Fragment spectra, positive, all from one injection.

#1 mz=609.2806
577.2968;25.5 / 449.2123;20.4 <C31H29O3+ (loss of C2H12N2O6)> / 448.2302;92.5 / 436.1055;12.7 <C23H18NO8+ (loss of C10H23NO)> / 398.2746;22.5 / 397.2324;100.0 <C20H33N2O6+> / 395.2563;15.0 / 368.1981;10.7 / 365.2557;12.2 / 195.0733;18.7
Which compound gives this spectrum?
Tentatively Reserpine, COC(=O)C1C2CC3c4[nH]c5cc(OC)ccc5c4CCN3CC2CC(OC(=O)c2cc(OC)c(OC)c(OC)c2)C1OC (C33H40N2O9, [M+H]+). A better scan would help confirm this. Observed at 8.6 min. Collision energy 35.
Structure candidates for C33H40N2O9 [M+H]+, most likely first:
Reserpine, COC(=O)C1C2CC3c4[nH]c5cc(OC)ccc5c4CCN3CC2CC(OC(=O)c2cc(OC)c(OC)c(OC)c2)C1OC 52%
Methoserpidine, COC(=O)C1C2CC3c4[nH]c5ccc(OC)cc5c4CCN3CC2CC(OC(=O)c2cc(OC)c(OC)c(OC)c2)C1OC 17%
not listed 31%

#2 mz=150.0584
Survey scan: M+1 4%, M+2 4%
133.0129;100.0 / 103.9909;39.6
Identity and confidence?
Composition C5H12NO2S+; not identified further. A better scan would help confirm this. Some main peaks are unassigned, so the spectrum may be mixed. Observed at 8.6 min. Collision energy 35.

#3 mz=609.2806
577.2833;21.3 / 449.2433;21.2 / 448.2355;90.7 / 436.0936;12.2 / 398.2853;20.7 <C29H36N+> / 397.2136;100.0 / 395.2525;13.6 <C21H35N2O5+> / 368.1959;10.7 / 365.2958;10.7 <C25H37N2+> / 195.0794;16.8 <C14H11O+>
What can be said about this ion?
Tentatively Reserpine, COC(=O)C1C2CC3c4[nH]c5cc(OC)ccc5c4CCN3CC2CC(OC(=O)c2cc(OC)c(OC)c(OC)c2)C1OC (C33H40N2O9, [M+H]+). Observed at 8.7 min. Collision energy 35.
Structure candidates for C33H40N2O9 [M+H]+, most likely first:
Reserpine, COC(=O)C1C2CC3c4[nH]c5cc(OC)ccc5c4CCN3CC2CC(OC(=O)c2cc(OC)c(OC)c(OC)c2)C1OC 56%
Methoserpidine, COC(=O)C1C2CC3c4[nH]c5ccc(OC)cc5c4CCN3CC2CC(OC(=O)c2cc(OC)c(OC)c(OC)c2)C1OC 6%
not listed 38%

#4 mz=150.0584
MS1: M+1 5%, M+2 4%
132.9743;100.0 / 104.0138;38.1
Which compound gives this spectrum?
Composition C5H12NO2S+; not identified further. A better scan would help confirm this. Some main peaks are unassigned, so the spectrum may be mixed. Observed at 8.7 min. Collision energy 35.

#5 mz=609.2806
577.2682;23.5 / 449.2626;21.7 / 448.2114;90.6 <C27H30NO5+ (loss of C6H11NO4)> / 436.1169;12.6 / 398.2734;22.3 / 397.2200;100.0 / 395.2081;16.3 / 368.1750;12.4 / 365.2520;12.4 / 195.0870;17.0 <C7H15O6+>
Identity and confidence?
Tentative composition C33H41N2O9+. Observed at 8.7 min. Collision energy 35.

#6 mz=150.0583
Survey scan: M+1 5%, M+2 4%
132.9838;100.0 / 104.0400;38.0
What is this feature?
Composition C5H12NO2S+; not identified further. A better scan would help confirm this. Some main peaks are unassigned, so the spectrum may be mixed. Observed at 8.7 min. Collision energy 35.

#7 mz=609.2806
577.2471;20.2 / 449.2668;16.9 / 448.2600;91.8 / 436.0821;13.1 / 398.2698;23.2 <C25H36NO3+> / 397.2001;100.0 / 395.2128;16.1 <C27H27N2O+> / 368.1941;10.2 / 365.2311;14.1 / 195.0678;17.5
Annotation?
Tentative composition C33H41N2O9+. Observed at 8.7 min. Collision energy 35.
Structure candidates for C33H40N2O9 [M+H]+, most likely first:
Methoserpidine, COC(=O)C1C2CC3c4[nH]c5ccc(OC)cc5c4CCN3CC2CC(OC(=O)c2cc(OC)c(OC)c(OC)c2)C1OC 23%
Reserpine, COC(=O)C1C2CC3c4[nH]c5cc(OC)ccc5c4CCN3CC2CC(OC(=O)c2cc(OC)c(OC)c(OC)c2)C1OC 4%
not listed 73%

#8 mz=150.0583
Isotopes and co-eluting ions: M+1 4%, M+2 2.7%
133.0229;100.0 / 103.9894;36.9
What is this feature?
Composition C5H12NO2S+; not identified further. A better scan would help confirm this. Some main peaks are unassigned, so the spectrum may be mixed. Observed at 8.7 min. Collision energy 35.

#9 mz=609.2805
577.2902;22.7 / 449.1919;19.2 / 448.2200;89.2 / 436.1327;12.8 / 398.2432;20.8 / 397.1871;100.0 / 395.2355;17.5 / 368.1844;11.5 <C22H26NO4+> / 365.1848;14.9 <C22H25N2O3+> / 195.1048;17.0
Best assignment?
Tentatively Reserpine, COC(=O)C1C2CC3c4[nH]c5cc(OC)ccc5c4CCN3CC2CC(OC(=O)c2cc(OC)c(OC)c(OC)c2)C1OC (C33H40N2O9, [M+H]+). A better scan would help confirm this. Observed at 8.7 min. Collision energy 35.
Structure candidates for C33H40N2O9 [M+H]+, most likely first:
Reserpine, COC(=O)C1C2CC3c4[nH]c5cc(OC)ccc5c4CCN3CC2CC(OC(=O)c2cc(OC)c(OC)c(OC)c2)C1OC 57%
Methoserpidine, COC(=O)C1C2CC3c4[nH]c5ccc(OC)cc5c4CCN3CC2CC(OC(=O)c2cc(OC)c(OC)c(OC)c2)C1OC 12%
not listed 31%

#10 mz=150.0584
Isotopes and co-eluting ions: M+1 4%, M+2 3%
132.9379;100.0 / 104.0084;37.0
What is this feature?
Composition C5H12NO2S+; not identified further. A better scan would help confirm this. Some main peaks are unassigned, so the spectrum may be mixed. Observed at 8.8 min. Collision energy 35.

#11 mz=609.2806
577.2817;20.5 / 449.2014;19.4 / 448.2180;93.9 / 436.2143;11.5 <C26H30NO5+ (loss of C7H11NO4)> / 398.3012;19.2 / 397.2454;100.0 / 395.2949;17.2 / 368.1837;10.9 <C22H26NO4+> / 365.2438;11.5 <C20H33N2O4+> / 195.0798;15.4 <C14H11O+>
Which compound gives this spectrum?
Tentative composition C33H41N2O9+. A better scan would help confirm this. Observed at 8.8 min. Collision energy 35.

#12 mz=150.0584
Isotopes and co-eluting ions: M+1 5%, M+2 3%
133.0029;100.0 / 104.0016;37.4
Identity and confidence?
Composition C5H12NO2S+; not identified further. A better scan would help confirm this. Some main peaks are unassigned, so the spectrum may be mixed. Observed at 8.8 min. Collision energy 35.

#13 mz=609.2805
577.2927;24.4 / 449.2345;22.5 <C28H33O5+ (loss of C5H8N2O4)> / 448.2084;100.0 / 436.2186;11.4 / 398.2167;23.8 <C20H32NO7+> / 397.2664;95.0 / 395.2504;17.5 / 368.2207;12.2 <C23H30NO3+> / 365.1466;14.8 / 195.0899;17.8 <C13H11N2+>
What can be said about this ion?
Tentatively Reserpine, COC(=O)C1C2CC3c4[nH]c5cc(OC)ccc5c4CCN3CC2CC(OC(=O)c2cc(OC)c(OC)c(OC)c2)C1OC (C33H40N2O9, [M+H]+). A better scan would help confirm this. Observed at 8.8 min. Collision energy 35.
Structure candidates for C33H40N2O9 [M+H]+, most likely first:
Reserpine, COC(=O)C1C2CC3c4[nH]c5cc(OC)ccc5c4CCN3CC2CC(OC(=O)c2cc(OC)c(OC)c(OC)c2)C1OC 52%
Methoserpidine, COC(=O)C1C2CC3c4[nH]c5ccc(OC)cc5c4CCN3CC2CC(OC(=O)c2cc(OC)c(OC)c(OC)c2)C1OC 12%
not listed 36%

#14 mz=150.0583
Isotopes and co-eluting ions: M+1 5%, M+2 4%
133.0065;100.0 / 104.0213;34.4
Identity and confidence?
Tentative composition C5H12NO2S+. A better scan would help confirm this. Some main peaks are unassigned, so the spectrum may be mixed. Observed at 8.8 min. Collision energy 35.

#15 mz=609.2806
577.2477;24.5 / 449.2648;18.7 / 448.2094;89.9 <C27H30NO5+ (loss of C6H11NO4)> / 436.1794;12.0 <C25H26NO6+ (loss of C8H15NO3)> / 398.3447;22.1 / 397.1911;100.0 <C26H25N2O2+> / 395.2316;13.9 <C24H31N2O3+> / 368.1710;9.8 <C18H26NO7+> / 365.2070;12.8 <C19H29N2O5+> / 195.0708;15.7
Identity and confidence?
Tentatively Reserpine, COC(=O)C1C2CC3c4[nH]c5cc(OC)ccc5c4CCN3CC2CC(OC(=O)c2cc(OC)c(OC)c(OC)c2)C1OC (C33H40N2O9, [M+H]+). A better scan would help confirm this. Observed at 8.8 min. Collision energy 35.
Structure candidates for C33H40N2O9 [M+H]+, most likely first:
Reserpine, COC(=O)C1C2CC3c4[nH]c5cc(OC)ccc5c4CCN3CC2CC(OC(=O)c2cc(OC)c(OC)c(OC)c2)C1OC 52%
Methoserpidine, COC(=O)C1C2CC3c4[nH]c5ccc(OC)cc5c4CCN3CC2CC(OC(=O)c2cc(OC)c(OC)c(OC)c2)C1OC 12%
not listed 36%

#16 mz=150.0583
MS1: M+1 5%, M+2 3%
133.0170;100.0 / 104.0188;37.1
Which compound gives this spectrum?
Tentative composition C5H12NO2S+. A better scan would help confirm this. Some main peaks are unassigned, so the spectrum may be mixed. Observed at 8.8 min. Collision energy 35.

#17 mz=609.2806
577.3235;23.2 / 449.1823;21.8 <C23H29O9+ (loss of C10H12N2)> / 448.2302;90.9 / 436.1744;11.4 <C25H26NO6+ (loss of C8H15NO3)> / 398.2814;23.1 / 397.2420;100.0 / 395.2587;15.9 <C26H35O3+> / 368.2129;10.8 / 365.2402;10.6 / 195.1109;17.2
Best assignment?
Tentative composition C33H41N2O9+. A better scan would help confirm this. Observed at 8.9 min. Collision energy 35.

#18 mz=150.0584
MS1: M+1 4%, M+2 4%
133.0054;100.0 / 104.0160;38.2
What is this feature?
Tentative composition C5H12NO2S+. A better scan would help confirm this. Some main peaks are unassigned, so the spectrum may be mixed. Observed at 8.9 min. Collision energy 35.

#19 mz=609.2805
577.2908;24.5 / 449.2466;20.6 / 448.2056;95.8 / 436.1074;15.7 / 398.2156;22.6 <C20H32NO7+> / 397.3084;100.0 / 395.1967;18.5 / 368.2019;11.0 <C26H26NO+> / 365.2239;14.0 / 195.1032;19.2 <C11H15O3+>
Best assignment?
Tentative composition C33H41N2O9+. A better scan would help confirm this. Observed at 8.9 min. Collision energy 35.

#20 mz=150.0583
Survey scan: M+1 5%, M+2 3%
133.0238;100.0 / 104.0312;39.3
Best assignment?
Tentative composition C5H12NO2S+. A better scan would help confirm this. Some main peaks are unassigned, so the spectrum may be mixed. Observed at 8.9 min. Collision energy 35.

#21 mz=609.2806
577.2715;23.1 / 449.3206;22.2 / 448.1840;95.0 / 436.2389;12.5 / 398.2092;21.3 <C27H28NO2+> / 397.2140;100.0 / 395.2239;13.9 / 368.2145;10.1 / 365.1875;15.7 / 195.1385;16.1 <C12H19O2+>
Identity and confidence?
Tentatively Reserpine, COC(=O)C1C2CC3c4[nH]c5cc(OC)ccc5c4CCN3CC2CC(OC(=O)c2cc(OC)c(OC)c(OC)c2)C1OC (C33H40N2O9, [M+H]+). Observed at 8.9 min. Collision energy 35.
Structure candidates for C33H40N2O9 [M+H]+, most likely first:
Reserpine, COC(=O)C1C2CC3c4[nH]c5cc(OC)ccc5c4CCN3CC2CC(OC(=O)c2cc(OC)c(OC)c(OC)c2)C1OC 56%
Methoserpidine, COC(=O)C1C2CC3c4[nH]c5ccc(OC)cc5c4CCN3CC2CC(OC(=O)c2cc(OC)c(OC)c(OC)c2)C1OC 17%
COC(=O)C1=C(OC)C(OC(=O)c2cc(OC)c(OC)c(OC)c2)CC2CN3CCC4c5ccc(OC)cc5NC4C3CC12 3%
not listed 24%

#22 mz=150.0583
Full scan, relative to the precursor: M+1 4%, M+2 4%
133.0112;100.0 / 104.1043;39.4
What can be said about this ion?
Tentative composition C5H12NO2S+. A better scan would help confirm this. Some main peaks are unassigned, so the spectrum may be mixed. Observed at 8.9 min. Collision energy 35.

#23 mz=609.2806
577.2386;24.6 / 449.2626;20.0 / 448.2307;96.9 / 436.2194;12.5 / 398.2567;23.1 / 397.2105;100.0 <C23H29N2O4+> / 395.2472;16.8 <C28H31N2+> / 368.1392;11.5 / 365.3329;13.0 / 195.1204;18.6
Best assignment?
Tentatively Reserpine, COC(=O)C1C2CC3c4[nH]c5cc(OC)ccc5c4CCN3CC2CC(OC(=O)c2cc(OC)c(OC)c(OC)c2)C1OC (C33H40N2O9, [M+H]+). Class: Corynanthean-type alkaloids. Observed at 8.9 min. Collision energy 35.
Structure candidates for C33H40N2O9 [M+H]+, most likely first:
Reserpine, COC(=O)C1C2CC3c4[nH]c5cc(OC)ccc5c4CCN3CC2CC(OC(=O)c2cc(OC)c(OC)c(OC)c2)C1OC 56%
Methoserpidine, COC(=O)C1C2CC3c4[nH]c5ccc(OC)cc5c4CCN3CC2CC(OC(=O)c2cc(OC)c(OC)c(OC)c2)C1OC 7%
not listed 37%

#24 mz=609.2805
577.2816;23.1 / 449.2159;17.6 <C24H33O8+ (loss of C9H8N2O)> / 448.2500;91.8 / 436.1089;12.3 / 398.2648;21.6 / 397.2006;100.0 / 395.2901;16.0 / 368.2147;11.9 / 365.2189;14.8 / 195.0837;17.1
Best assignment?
Tentatively Reserpine, COC(=O)C1C2CC3c4[nH]c5cc(OC)ccc5c4CCN3CC2CC(OC(=O)c2cc(OC)c(OC)c(OC)c2)C1OC (C33H40N2O9, [M+H]+). A better scan would help confirm this. Observed at 9.0 min. Collision energy 35.
Structure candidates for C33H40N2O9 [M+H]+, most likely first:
Reserpine, COC(=O)C1C2CC3c4[nH]c5cc(OC)ccc5c4CCN3CC2CC(OC(=O)c2cc(OC)c(OC)c(OC)c2)C1OC 57%
Methoserpidine, COC(=O)C1C2CC3c4[nH]c5ccc(OC)cc5c4CCN3CC2CC(OC(=O)c2cc(OC)c(OC)c(OC)c2)C1OC 8%
not listed 35%

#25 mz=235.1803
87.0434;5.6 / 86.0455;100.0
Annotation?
Tentative composition C14H23N2O+. Some main peaks are unassigned, so the spectrum may be mixed. Observed at 9.0 min. Collision energy 35.

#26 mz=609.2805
577.2583;21.5 <C32H37N2O8+ (loss of CH4O)> / 449.2375;19.1 / 448.2599;93.3 / 436.1913;10.0 / 398.2616;21.9 / 397.2167;100.0 / 395.2590;15.1 <C26H35O3+> / 368.2230;11.2 <C23H30NO3+> / 365.2929;14.5 <C25H37N2+> / 195.0845;16.4 <C7H15O6+>
Which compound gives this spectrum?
[M+H]+ of C33H40N2O9; a weak lead is Reserpine, COC(=O)C1C2CC3c4[nH]c5cc(OC)ccc5c4CCN3CC2CC(OC(=O)c2cc(OC)c(OC)c(OC)c2)C1OC or something close to it. Observed at 9.0 min. Collision energy 35.
Structure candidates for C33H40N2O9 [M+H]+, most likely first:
Reserpine, COC(=O)C1C2CC3c4[nH]c5cc(OC)ccc5c4CCN3CC2CC(OC(=O)c2cc(OC)c(OC)c(OC)c2)C1OC 32%
Methoserpidine, COC(=O)C1C2CC3c4[nH]c5ccc(OC)cc5c4CCN3CC2CC(OC(=O)c2cc(OC)c(OC)c(OC)c2)C1OC 8%
not listed 60%

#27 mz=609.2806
577.2307;24.0 / 449.3158;19.7 / 448.2184;89.1 / 436.1569;12.2 <C21H26NO9+ (loss of C12H15N)> / 398.2717;21.2 / 397.1863;100.0 <C20H29O8+> / 395.2111;14.4 <C27H27N2O+> / 368.1984;12.2 / 365.2615;14.0 / 195.0545;16.5 <C12H7N2O+>
What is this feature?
Tentatively Reserpine, COC(=O)C1C2CC3c4[nH]c5cc(OC)ccc5c4CCN3CC2CC(OC(=O)c2cc(OC)c(OC)c(OC)c2)C1OC (C33H40N2O9, [M+H]+). A better scan would help confirm this. Observed at 9.1 min. Collision energy 35.
Structure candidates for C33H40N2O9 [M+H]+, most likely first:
Reserpine, COC(=O)C1C2CC3c4[nH]c5cc(OC)ccc5c4CCN3CC2CC(OC(=O)c2cc(OC)c(OC)c(OC)c2)C1OC 52%
Methoserpidine, COC(=O)C1C2CC3c4[nH]c5ccc(OC)cc5c4CCN3CC2CC(OC(=O)c2cc(OC)c(OC)c(OC)c2)C1OC 22%
not listed 26%

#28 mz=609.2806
577.2745;22.4 / 449.2405;19.6 / 448.2172;93.4 / 436.0995;12.2 <C23H18NO8+ (loss of C10H23NO)> / 398.2719;23.2 / 397.1802;100.0 <C27H25O3+> / 395.2803;15.1 / 368.2490;11.5 / 365.2133;13.1 <C24H29O3+> / 195.1668;17.6
Identity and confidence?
Tentatively Reserpine, COC(=O)C1C2CC3c4[nH]c5cc(OC)ccc5c4CCN3CC2CC(OC(=O)c2cc(OC)c(OC)c(OC)c2)C1OC (C33H40N2O9, [M+H]+). A better scan would help confirm this. Observed at 9.1 min. Collision energy 35.
Structure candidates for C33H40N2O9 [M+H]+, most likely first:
Reserpine, COC(=O)C1C2CC3c4[nH]c5cc(OC)ccc5c4CCN3CC2CC(OC(=O)c2cc(OC)c(OC)c(OC)c2)C1OC 52%
Methoserpidine, COC(=O)C1C2CC3c4[nH]c5ccc(OC)cc5c4CCN3CC2CC(OC(=O)c2cc(OC)c(OC)c(OC)c2)C1OC 12%
not listed 36%

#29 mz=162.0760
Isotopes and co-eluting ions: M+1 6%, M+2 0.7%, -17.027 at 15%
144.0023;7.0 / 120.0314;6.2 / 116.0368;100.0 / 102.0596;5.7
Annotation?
Tentative composition C6H12NO4+. A better scan would help confirm this. Some main peaks are unassigned, so the spectrum may be mixed. Observed at 9.1 min. Collision energy 35.

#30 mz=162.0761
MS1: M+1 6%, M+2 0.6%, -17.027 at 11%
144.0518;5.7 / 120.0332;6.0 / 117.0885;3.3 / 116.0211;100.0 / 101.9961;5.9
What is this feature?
Tentative composition C6H12NO4+. A better scan would help confirm this. Some main peaks are unassigned, so the spectrum may be mixed. Observed at 9.1 min. Collision energy 35.

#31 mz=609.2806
592.2768;3.4 / 577.2424;27.4 / 448.1671;96.8 / 436.1406;13.3 <C24H22NO7+ (loss of C9H19NO2)> / 397.2936;100.0 / 396.4332;7.1 / 368.1537;9.4 / 365.2191;14.7 / 236.1383;8.9 / 195.0572;16.9 <C12H7N2O+>
What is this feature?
Tentative composition C33H41N2O9+. A better scan would help confirm this. Observed at 9.1 min. Collision energy 35.
Structure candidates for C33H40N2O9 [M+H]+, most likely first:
Reserpine, COC(=O)C1C2CC3c4[nH]c5cc(OC)ccc5c4CCN3CC2CC(OC(=O)c2cc(OC)c(OC)c(OC)c2)C1OC 7%
Methoserpidine, COC(=O)C1C2CC3c4[nH]c5ccc(OC)cc5c4CCN3CC2CC(OC(=O)c2cc(OC)c(OC)c(OC)c2)C1OC 3%
not listed 90%

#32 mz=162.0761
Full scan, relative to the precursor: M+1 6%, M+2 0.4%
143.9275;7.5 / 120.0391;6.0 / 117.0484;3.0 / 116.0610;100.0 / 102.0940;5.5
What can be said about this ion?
Composition C6H12NO4+; not identified further. A better scan would help confirm this. Some main peaks are unassigned, so the spectrum may be mixed. Observed at 9.1 min. Collision energy 35.

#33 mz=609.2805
577.2587;29.3 <C32H37N2O8+ (loss of CH4O)> / 448.1866;100.0 / 436.1974;11.9 <C22H30NO8+ (loss of C11H11NO)> / 434.1862;3.3 / 397.2507;99.8 / 368.2451;14.4 <C20H34NO5+> / 365.1796;14.3 <C16H29O9+> / 236.2712;8.4 / 224.2117;3.1 / 195.1013;17.7 <C11H15O3+>
What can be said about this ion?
Tentatively Reserpine, COC(=O)C1C2CC3c4[nH]c5cc(OC)ccc5c4CCN3CC2CC(OC(=O)c2cc(OC)c(OC)c(OC)c2)C1OC (C33H40N2O9, [M+H]+). A better scan would help confirm this. Observed at 9.1 min. Collision energy 35.
Structure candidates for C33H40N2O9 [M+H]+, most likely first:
Reserpine, COC(=O)C1C2CC3c4[nH]c5cc(OC)ccc5c4CCN3CC2CC(OC(=O)c2cc(OC)c(OC)c(OC)c2)C1OC 54%
Methoserpidine, COC(=O)C1C2CC3c4[nH]c5ccc(OC)cc5c4CCN3CC2CC(OC(=O)c2cc(OC)c(OC)c(OC)c2)C1OC 7%
not listed 39%

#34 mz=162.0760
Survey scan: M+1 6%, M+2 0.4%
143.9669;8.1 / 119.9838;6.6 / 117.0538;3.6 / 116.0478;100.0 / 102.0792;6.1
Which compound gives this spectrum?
Tentative composition C6H12NO4+. Observed at 9.2 min. Collision energy 35.

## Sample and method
Species named by the depositors: Cucurbita maxima
MS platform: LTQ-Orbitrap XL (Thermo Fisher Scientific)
Sample metadata: tissue: fruit; isolate: KDRI2022_SE67_CM0001; organism: Cucurbita maxima; treatment: boiled
Study: LC-MS analysis of boiled squash
